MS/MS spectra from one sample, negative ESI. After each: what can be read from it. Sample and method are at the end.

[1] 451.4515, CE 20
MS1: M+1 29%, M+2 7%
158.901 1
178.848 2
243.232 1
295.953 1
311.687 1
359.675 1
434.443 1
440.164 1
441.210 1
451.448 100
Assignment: Best ion formula, uncertain: C30H59O2-. This scan alone may not settle the call. tR 6.4 min.

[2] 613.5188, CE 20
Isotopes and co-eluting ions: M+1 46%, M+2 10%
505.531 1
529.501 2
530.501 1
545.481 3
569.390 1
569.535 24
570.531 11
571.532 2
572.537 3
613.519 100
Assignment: Ion formula C40H69O4-; adduct and structure open. This scan alone may not settle the call. tR 6.6 min.
Fragment ions: 613.519 = C40H69O4- (precursor); 569.535 = C39H69O2- loss of CO2; 529.501 = C36H65O2- loss of C4H4O2

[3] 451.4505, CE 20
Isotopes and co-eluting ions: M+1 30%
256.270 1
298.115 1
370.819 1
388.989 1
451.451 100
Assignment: Best ion formula, uncertain: C30H59O2-. This scan alone may not settle the call. tR 6.4 min.

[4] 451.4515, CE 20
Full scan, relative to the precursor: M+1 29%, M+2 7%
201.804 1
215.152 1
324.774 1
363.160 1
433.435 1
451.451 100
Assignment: Best ion formula, uncertain: C30H59O2-. This scan alone may not settle the call. tR 6.4 min.

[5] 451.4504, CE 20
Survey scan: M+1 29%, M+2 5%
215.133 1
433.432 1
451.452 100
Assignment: Best ion formula, uncertain: C30H59O2-. This scan alone may not settle the call. tR 6.4 min.

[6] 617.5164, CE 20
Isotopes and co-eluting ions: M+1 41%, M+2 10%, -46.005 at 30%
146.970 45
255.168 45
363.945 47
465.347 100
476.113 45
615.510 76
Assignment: Best ion formula, uncertain: C39H69O5-. This scan alone may not settle the call. Much of the strong signal is not assigned to this ion. tR 6.6 min.

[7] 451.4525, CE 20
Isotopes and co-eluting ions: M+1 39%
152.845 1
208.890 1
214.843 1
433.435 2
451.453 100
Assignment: Best ion formula, uncertain: C30H59O2-. tR 6.4 min.

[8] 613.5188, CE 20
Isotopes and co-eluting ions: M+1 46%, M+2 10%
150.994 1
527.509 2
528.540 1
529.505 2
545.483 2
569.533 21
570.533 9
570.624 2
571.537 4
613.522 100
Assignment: Likely formula C40H70O4 ([M-H]-, ion C40H69O4-). This scan alone may not settle the call. tR 6.6 min.
Fragment ions: 613.522 = C40H69O4- (precursor); 569.533 = C39H69O2- loss of CO2
Possible structures for C40H70O4 [M-H]- (probability): CCCCCC=CCCCCCCCCCCCCCCCCCCCCCCCCCCC(=O)c1c(O)cc(O)cc1O (in silico) 0.12; something else 0.88

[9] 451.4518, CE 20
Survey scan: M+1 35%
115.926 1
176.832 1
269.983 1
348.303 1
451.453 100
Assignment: Best ion formula, uncertain: C30H59O2-. This scan alone may not settle the call. tR 6.4 min.

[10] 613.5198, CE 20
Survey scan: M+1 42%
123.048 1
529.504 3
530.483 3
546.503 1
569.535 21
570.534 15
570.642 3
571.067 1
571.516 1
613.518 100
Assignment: Likely formula C40H70O4 ([M-H]-, ion C40H69O4-). This scan alone may not settle the call. tR 6.6 min.
Fragment ions: 613.518 = C40H69O4- (precursor); 569.535 = C39H69O2- loss of CO2
Possible structures for C40H70O4 [M-H]- (probability): CCCCCC=CCCCCCCCCCCCCCCCCCCCCCCCCCCC(=O)c1c(O)cc(O)cc1O (in silico) 0.12; something else 0.88

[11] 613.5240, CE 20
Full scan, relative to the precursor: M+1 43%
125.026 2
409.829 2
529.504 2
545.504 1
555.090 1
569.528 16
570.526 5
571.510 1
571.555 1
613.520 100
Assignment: Ion formula C40H69O4-; adduct and structure open. This scan alone may not settle the call. tR 6.6 min.
Fragment ions: 613.520 = C40H69O4- (precursor); 571.510 = C38H67O3- loss of C2H2O; 569.528 = C39H69O2- loss of CO2; 125.026 = C6H5O3-

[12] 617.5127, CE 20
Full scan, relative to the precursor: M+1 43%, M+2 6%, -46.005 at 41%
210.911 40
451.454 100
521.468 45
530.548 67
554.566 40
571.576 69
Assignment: Best ion formula, uncertain: C39H69O5-. This scan alone may not settle the call. tR 6.6 min.

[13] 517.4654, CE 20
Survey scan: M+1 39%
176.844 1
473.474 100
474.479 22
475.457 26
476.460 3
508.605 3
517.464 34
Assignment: Neutral losses: CO2 to 473.474. Tentative formulas, best first: C34H61O3-, score 0.43. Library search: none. tR 6.2 min.

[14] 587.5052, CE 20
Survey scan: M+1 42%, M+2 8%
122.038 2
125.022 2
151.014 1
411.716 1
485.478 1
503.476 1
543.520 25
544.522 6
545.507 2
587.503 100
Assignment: Ion formula C38H67O4-; adduct and structure open. This scan alone may not settle the call. tR 6.6 min.

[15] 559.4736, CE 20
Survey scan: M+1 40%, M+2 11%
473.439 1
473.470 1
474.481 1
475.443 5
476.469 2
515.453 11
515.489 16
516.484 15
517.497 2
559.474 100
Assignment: Ion formula C36H63O4-; adduct and structure open. This scan alone may not settle the call. tR 6.2 min.

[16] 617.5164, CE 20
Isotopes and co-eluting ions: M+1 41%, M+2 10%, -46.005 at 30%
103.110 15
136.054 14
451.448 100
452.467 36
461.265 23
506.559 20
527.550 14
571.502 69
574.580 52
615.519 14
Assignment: Best ion formula, uncertain: C39H69O5-. Much of the strong signal is not assigned to this ion. tR 6.6 min.

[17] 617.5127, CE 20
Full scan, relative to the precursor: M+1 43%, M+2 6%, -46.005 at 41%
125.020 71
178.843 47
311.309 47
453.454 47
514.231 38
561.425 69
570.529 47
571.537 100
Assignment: Best ion formula, uncertain: C39H69O5-. This scan alone may not settle the call. Much of the strong signal is not assigned to this ion. tR 6.6 min.

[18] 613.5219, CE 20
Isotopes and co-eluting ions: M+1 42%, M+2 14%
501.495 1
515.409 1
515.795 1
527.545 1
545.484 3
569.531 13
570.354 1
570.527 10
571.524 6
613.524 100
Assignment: Best ion formula, uncertain: C40H69O4-. This scan alone may not settle the call. tR 6.7 min.

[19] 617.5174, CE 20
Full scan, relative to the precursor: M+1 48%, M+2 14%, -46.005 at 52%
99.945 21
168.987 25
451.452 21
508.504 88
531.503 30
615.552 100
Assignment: Best ion formula, uncertain: C39H69O5-. This scan alone may not settle the call. tR 6.6 min.

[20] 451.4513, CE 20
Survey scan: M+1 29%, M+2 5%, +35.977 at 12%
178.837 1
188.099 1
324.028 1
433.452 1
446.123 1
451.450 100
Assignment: Best ion formula, uncertain: C30H59O2-. This scan alone may not settle the call. tR 6.3 min.

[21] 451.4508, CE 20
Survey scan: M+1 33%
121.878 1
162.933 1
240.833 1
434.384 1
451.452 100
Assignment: Best ion formula, uncertain: C30H59O2-. This scan alone may not settle the call. tR 6.4 min.

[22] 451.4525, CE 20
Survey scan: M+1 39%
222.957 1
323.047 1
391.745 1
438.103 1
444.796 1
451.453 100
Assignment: Best ion formula, uncertain: C30H59O2-. This scan alone may not settle the call. tR 6.4 min.

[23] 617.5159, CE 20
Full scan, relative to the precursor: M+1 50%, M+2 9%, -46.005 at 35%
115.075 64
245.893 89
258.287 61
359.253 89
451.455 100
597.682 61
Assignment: Best ion formula, uncertain: C39H69O5-. This scan alone may not settle the call. Much of the strong signal is not assigned to this ion. tR 6.6 min.

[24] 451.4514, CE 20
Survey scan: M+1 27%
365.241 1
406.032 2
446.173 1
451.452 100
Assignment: Best ion formula, uncertain: C30H59O2-. This scan alone may not settle the call. tR 6.4 min.

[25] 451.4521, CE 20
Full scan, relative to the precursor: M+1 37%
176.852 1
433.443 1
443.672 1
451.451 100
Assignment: Likely formula C30H60O2 ([M-H]-, ion C30H59O2-). Likely class: Fatty Acyls. tR 6.4 min.
Fragment ions: 451.451 = C30H59O2- (precursor); 433.443 = C30H57O- loss of H2O

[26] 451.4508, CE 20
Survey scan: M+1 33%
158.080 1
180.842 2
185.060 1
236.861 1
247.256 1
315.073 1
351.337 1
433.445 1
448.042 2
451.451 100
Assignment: Best ion formula, uncertain: C30H59O2-. This scan alone may not settle the call. tR 6.4 min.

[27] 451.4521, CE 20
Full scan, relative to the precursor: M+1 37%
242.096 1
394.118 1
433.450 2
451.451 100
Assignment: Best ion formula, uncertain: C30H59O2-. This scan alone may not settle the call. tR 6.4 min.

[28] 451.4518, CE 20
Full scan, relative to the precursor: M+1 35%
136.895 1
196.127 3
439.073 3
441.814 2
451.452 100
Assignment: Best ion formula, uncertain: C30H59O2-. This scan alone may not settle the call. tR 6.4 min.

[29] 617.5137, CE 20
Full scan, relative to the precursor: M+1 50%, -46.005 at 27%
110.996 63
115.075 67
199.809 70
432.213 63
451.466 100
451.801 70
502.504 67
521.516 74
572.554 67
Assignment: Best ion formula, uncertain: C39H69O5-. This scan alone may not settle the call. Much of the strong signal is not assigned to this ion. tR 6.5 min.

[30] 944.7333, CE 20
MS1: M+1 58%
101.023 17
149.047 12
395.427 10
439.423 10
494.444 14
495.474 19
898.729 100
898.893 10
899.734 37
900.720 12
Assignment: Best ion formula, uncertain: C53H103NO10P-. tR 6.3 min.
Fragment ions: 898.729 = C52H101NO8P- loss of CH2O2; 395.427 = C27H55O-

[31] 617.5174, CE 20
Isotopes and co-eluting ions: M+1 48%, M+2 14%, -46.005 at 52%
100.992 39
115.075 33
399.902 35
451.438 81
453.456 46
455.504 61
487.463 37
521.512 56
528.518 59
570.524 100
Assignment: Best ion formula, uncertain: C39H69O5-. This scan alone may not settle the call. Much of the strong signal is not assigned to this ion. tR 6.6 min.

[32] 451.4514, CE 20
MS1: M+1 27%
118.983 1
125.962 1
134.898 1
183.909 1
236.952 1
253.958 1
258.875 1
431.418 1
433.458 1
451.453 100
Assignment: Best ion formula, uncertain: C30H59O2-. This scan alone may not settle the call. tR 6.4 min.

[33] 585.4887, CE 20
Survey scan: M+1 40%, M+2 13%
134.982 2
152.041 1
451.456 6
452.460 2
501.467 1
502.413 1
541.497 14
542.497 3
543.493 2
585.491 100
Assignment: Best ion formula, uncertain: C38H65O4-. tR 6.2 min.
Fragment ions: 585.491 = C38H65O4- (precursor); 541.497 = C37H65O2- loss of CO2; 501.467 = C34H61O2- loss of C4H4O2; 451.456 = C30H59O2-
Possible structures for C38H66O4 [M-H]- (probability): 3,4,5-tris(8-methylnonyl)phthalic acid, CC(C)CCCCCCCc1cc(C(=O)O)c(C(=O)O)c(CCCCCCCC(C)C)c1CCCCCCCC(C)C 0.13; 4-decyl-5-dodecyl-3-octylphthalic acid, CCCCCCCCCCCCc1cc(C(=O)O)c(C(=O)O)c(CCCCCCCC)c1CCCCCCCCCC 0.05; something else 0.82

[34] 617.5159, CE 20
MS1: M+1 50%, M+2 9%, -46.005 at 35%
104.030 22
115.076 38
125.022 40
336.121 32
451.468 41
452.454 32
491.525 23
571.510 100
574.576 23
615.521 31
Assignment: Best ion formula, uncertain: C39H69O5-. Much of the strong signal is not assigned to this ion. tR 6.6 min.

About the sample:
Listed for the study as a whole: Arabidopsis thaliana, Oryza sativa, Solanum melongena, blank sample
Instrument: Waters XEVO-G2QTOF
Data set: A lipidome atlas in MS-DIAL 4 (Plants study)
